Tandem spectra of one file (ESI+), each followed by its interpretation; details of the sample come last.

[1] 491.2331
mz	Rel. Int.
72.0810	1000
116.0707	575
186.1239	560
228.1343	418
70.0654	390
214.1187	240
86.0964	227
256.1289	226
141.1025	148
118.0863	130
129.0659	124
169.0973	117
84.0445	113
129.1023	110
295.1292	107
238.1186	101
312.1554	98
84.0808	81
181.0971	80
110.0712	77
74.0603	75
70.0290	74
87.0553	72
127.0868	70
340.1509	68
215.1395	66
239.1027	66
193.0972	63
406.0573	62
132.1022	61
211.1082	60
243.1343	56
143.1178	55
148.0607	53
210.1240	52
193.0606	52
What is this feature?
By mass alone: 169.0973 C8H13N2O2+, 148.0607 C5H10NO4+, 143.1178 C7H15N2O+, 141.1025 C7H13N2O+, 132.1022 C6H14NO2+, 129.1023 C6H13N2O+, 129.0659 C5H9N2O2+, 127.0868 C6H11N2O+, 118.0863 C5H12NO2+, 116.0707 C5H10NO2+, 110.0712 C5H8N3+, 87.0553 C3H7N2O+, 86.0964 C5H12N+, 84.0808 C5H10N+, 84.0445 C4H6NO+, 74.0603 C3H8NO+, 72.0810 C4H10N+, 70.0654 C4H8N+, 70.0290 C3H4NO+. RT = 81 s

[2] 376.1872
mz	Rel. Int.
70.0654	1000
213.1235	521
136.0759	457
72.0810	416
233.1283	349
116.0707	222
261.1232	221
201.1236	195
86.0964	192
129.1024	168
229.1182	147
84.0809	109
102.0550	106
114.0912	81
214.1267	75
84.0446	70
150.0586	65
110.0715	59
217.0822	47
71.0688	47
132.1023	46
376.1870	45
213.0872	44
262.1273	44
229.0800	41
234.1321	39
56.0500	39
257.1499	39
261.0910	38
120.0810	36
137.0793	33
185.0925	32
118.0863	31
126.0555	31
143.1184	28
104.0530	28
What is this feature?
Tentative composition C19H26N3O5+. RT = 77 s.
Peak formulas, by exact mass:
  70.0654 = C4H8N+
  72.0810 = C4H10N+
  84.0446 = C4H6NO+
  84.0809 = C5H10N+
  86.0964 = C5H12N+
  102.0550 = C4H8NO2+
  110.0715 = C5H8N3+
  114.0912 = C6H12NO+
  116.0707 = C5H10NO2+
  129.1024 = C6H13N2O+
  132.1023 = C6H14NO2+
  136.0759 = C8H10NO+
  201.1236 = C9H17N2O3+
  213.0872 = C9H13N2O4+
  213.1235 = C10H17N2O3+
  217.0822 = C8H13N2O5+
  229.1182 = C10H17N2O4+
  233.1283 = C13H17N2O2+
  261.1232 = C14H17N2O3+
  376.1870 = precursor

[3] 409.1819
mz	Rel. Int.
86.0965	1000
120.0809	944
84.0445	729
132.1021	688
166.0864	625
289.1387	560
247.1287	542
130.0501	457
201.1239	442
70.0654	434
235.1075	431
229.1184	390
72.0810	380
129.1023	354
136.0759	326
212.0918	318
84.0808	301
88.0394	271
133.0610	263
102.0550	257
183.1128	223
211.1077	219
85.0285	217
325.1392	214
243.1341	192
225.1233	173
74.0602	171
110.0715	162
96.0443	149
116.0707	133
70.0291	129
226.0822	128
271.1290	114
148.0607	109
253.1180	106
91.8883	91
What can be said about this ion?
Neutral losses: C6H10O5 to 247.1287, C6H12O6 to 229.1184. Ranked ion formulas (unconfirmed): C16H29N2O10+ (95% of fragment height). The first would be C16H28N2O10 as [M+H]+. Assuming C16H29N2O10+: assigned ions: 325.1392 C15H21N2O6+, 289.1387 C12H21N2O6+, 271.1290 C12H19N2O5+, 247.1287 C10H19N2O5+, 243.1341 C11H19N2O4+, 229.1184 C10H17N2O4+, 225.1233 C11H17N2O3+, 212.0918 C10H14NO4+, 211.1077 C10H15N2O3+, 201.1239 C9H17N2O3+, 183.1128 C9H15N2O2+, 166.0864 C9H12NO2+, 148.0607 C5H10NO4+, 136.0759 C8H10NO+, 133.0610 C4H9N2O3+, 132.1021 C6H14NO2+, 130.0501 C5H8NO3+, 129.1023 C6H13N2O+, 120.0809 C8H10N+, 116.0707 C5H10NO2+, 102.0550 C4H8NO2+, 96.0443 C5H6NO+, 88.0394 C3H6NO2+, 86.0965 C5H12N+, 85.0285 C4H5O2+, 84.0808 C5H10N+, 84.0445 C4H6NO+, 74.0602 C3H8NO+, 72.0810 C4H10N+, 70.0654 C4H8N+, 70.0291 C3H4NO+. RT = 80 s

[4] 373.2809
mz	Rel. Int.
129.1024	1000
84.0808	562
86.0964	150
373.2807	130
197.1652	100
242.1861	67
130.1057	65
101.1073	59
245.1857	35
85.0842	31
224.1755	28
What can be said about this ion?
Tentatively Leu-Lys-Leu, CC(C)CC(N)C(=O)NC(CCCCN)C(=O)NC(CC(C)C)C(=O)O or a related isomer (C18H36N4O4, [M+H]+). Likely class: Polypeptides. RT = 81 s.
Peak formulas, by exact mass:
  84.0808 = C5H10N+
  86.0964 = C5H12N+
  101.1073 = C5H13N2+
  129.1024 = C6H13N2O+
  197.1652 = C11H21N2O+
  242.1861 = C12H24N3O2+
  373.2807 = precursor

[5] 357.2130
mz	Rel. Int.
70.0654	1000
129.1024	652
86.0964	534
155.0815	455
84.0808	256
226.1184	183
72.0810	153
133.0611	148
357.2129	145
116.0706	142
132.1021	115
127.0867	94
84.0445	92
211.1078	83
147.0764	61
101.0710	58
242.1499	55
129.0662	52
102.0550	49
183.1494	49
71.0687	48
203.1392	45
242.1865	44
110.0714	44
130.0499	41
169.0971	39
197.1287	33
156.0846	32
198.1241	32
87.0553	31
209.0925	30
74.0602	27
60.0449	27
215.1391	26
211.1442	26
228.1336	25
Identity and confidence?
Ion C16H29N4O5+, likely [M+H]+ of C16H28N4O5; structure open. RT = 77 s.
Peak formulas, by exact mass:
  70.0654 = C4H8N+
  72.0810 = C4H10N+
  84.0445 = C4H6NO+
  84.0808 = C5H10N+
  86.0964 = C5H12N+
  101.0710 = C4H9N2O+
  102.0550 = C4H8NO2+
  110.0714 = C5H8N3+
  116.0706 = C5H10NO2+
  127.0867 = C6H11N2O+
  129.0662 = C5H9N2O2+
  129.1024 = C6H13N2O+
  130.0499 = C5H8NO3+
  132.1021 = C6H14NO2+
  133.0611 = C4H9N2O3+
  147.0764 = C5H11N2O3+
  155.0815 = C7H11N2O2+
  183.1494 = C10H19N2O+
  203.1392 = C9H19N2O3+
  211.1078 = C10H15N2O3+
  226.1184 = C10H16N3O3+
  242.1499 = C11H20N3O3+
  242.1865 = C12H24N3O2+
  357.2129 = precursor
Possible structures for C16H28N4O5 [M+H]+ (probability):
  0.06 CCC(C)C(NC(=O)CNC(=O)C(C)NC(=O)C1CCCN1)C(=O)O (in silico)
  0.05 Pro-Gln-Ile, CCC(C)C(NC(=O)C(CCC(N)=O)NC(=O)C1CCCN1)C(=O)O
  0.89 something else

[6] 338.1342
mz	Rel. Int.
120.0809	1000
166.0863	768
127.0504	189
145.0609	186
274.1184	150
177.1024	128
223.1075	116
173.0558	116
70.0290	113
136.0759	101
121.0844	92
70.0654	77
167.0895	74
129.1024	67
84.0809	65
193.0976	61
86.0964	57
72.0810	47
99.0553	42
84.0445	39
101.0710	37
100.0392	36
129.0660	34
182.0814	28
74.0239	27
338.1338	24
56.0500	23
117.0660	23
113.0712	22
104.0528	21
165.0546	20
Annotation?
Tentatively Asp-Gly-Phe, NC(CC(=O)O)C(=O)NCC(=O)NC(Cc1ccccc1)C(=O)O or a related isomer (C15H19N3O6, [M+H]+). RT = 82 s.
Peak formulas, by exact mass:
  70.0290 = C3H4NO+
  70.0654 = C4H8N+
  72.0810 = C4H10N+
  84.0809 = C5H10N+
  86.0964 = C5H12N+
  99.0553 = C4H7N2O+
  120.0809 = C8H10N+
  127.0504 = C5H7N2O2+
  129.1024 = C6H13N2O+
  136.0759 = C8H10NO+
  145.0609 = C5H9N2O3+
  166.0863 = C9H12NO2+
  173.0558 = C6H9N2O4+
  177.1024 = C10H13N2O+
  193.0976 = C10H13N2O2+
  223.1075 = C11H15N2O3+
  274.1184 = C14H16N3O3+ (CH2O2 + H2O lost)
  338.1338 = precursor
Possible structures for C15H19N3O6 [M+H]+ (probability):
  0.62 Asp-Gly-Phe, NC(CC(=O)O)C(=O)NCC(=O)NC(Cc1ccccc1)C(=O)O
  0.38 something else

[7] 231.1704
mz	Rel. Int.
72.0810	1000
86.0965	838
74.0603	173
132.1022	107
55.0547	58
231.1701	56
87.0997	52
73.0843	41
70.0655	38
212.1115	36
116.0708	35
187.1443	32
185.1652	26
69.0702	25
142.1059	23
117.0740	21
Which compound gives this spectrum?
Ion C11H23N2O3+, likely [M+H]+ of C11H22N2O3; structure open. Likely class: Carboxylic acids and derivatives. RT = 83 s.
Peak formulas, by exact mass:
  55.0547 = C4H7+
  72.0810 = C4H10N+
  74.0603 = C3H8NO+
  86.0965 = C5H12N+
  132.1022 = C6H14NO2+ (C5H9NO lost)
  231.1701 = precursor
Possible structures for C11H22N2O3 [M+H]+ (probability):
  0.13 Valylleucine, CC(C)CC(NC(=O)C(N)C(C)C)C(=O)O
  0.09 ValylIsoleucine, CCC(C)C(NC(=O)C(N)C(C)C)C(=O)O
  0.78 something else

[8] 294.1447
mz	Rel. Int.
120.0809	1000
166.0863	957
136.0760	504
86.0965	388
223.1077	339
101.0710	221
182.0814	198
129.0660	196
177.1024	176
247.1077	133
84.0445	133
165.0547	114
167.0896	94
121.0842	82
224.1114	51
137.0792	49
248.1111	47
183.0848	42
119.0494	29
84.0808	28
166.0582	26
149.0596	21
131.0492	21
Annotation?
Tentatively Ala-Gly-Phe, CC(N)C(=O)NCC(=O)NC(Cc1ccccc1)C(=O)O or a related isomer (C14H19N3O4, [M+H]+). RT = 83 s.
Peak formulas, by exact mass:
  84.0445 = C4H6NO+
  86.0965 = C5H12N+
  101.0710 = C4H9N2O+
  120.0809 = C8H10N+
  129.0660 = C5H9N2O2+
  136.0760 = C8H10NO+
  165.0547 = C9H9O3+
  166.0863 = C9H12NO2+
  177.1024 = C10H13N2O+
  182.0814 = C9H12NO3+
  223.1077 = C11H15N2O3+ (C3H5NO lost)
  247.1077 = C13H15N2O3+ (CH5NO lost)
Possible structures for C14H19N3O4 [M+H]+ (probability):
  0.36 Ala-Gly-Phe, CC(N)C(=O)NCC(=O)NC(Cc1ccccc1)C(=O)O
  0.64 something else

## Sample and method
Source: Bacteroides thetatiotaomicron
Acquired on: Q Exactive
Preparation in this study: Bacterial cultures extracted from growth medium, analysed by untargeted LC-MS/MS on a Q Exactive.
This injection: strain: G000011065 | Bacteroides thetaiotaomicron ATCC 29741; treatment: bile acids added; material: bacterial culture; time: 72 h
Title: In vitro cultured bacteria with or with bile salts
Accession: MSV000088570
